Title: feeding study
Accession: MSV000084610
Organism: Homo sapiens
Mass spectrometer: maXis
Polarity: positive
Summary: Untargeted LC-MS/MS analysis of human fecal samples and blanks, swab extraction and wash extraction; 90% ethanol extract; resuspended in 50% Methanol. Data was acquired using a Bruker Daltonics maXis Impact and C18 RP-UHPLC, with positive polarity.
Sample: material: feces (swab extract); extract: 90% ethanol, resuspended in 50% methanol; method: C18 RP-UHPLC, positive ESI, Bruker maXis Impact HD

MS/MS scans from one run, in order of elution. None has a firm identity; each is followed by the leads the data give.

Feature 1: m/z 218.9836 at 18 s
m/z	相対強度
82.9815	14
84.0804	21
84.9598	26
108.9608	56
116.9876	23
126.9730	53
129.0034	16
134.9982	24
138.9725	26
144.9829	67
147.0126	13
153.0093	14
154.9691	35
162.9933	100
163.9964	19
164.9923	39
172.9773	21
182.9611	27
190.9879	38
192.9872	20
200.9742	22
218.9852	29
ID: Likely inorganic or metal-containing ion. Estimated probability 0.80.

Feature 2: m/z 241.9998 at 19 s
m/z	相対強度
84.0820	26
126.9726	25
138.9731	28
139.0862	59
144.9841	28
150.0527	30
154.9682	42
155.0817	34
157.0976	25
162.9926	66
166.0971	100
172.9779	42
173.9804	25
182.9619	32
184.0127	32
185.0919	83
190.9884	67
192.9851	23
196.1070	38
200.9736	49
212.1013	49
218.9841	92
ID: Likely inorganic or metal-containing ion. This scan alone may not settle the call. Estimated probability 0.78.

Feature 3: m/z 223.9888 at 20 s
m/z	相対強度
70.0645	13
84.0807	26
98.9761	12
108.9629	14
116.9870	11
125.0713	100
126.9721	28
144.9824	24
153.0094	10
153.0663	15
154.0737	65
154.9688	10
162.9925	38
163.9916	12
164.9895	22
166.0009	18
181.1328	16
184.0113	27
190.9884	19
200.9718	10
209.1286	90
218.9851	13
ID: Likely inorganic or metal-containing ion. This scan alone may not settle the call. Estimated probability 0.78.
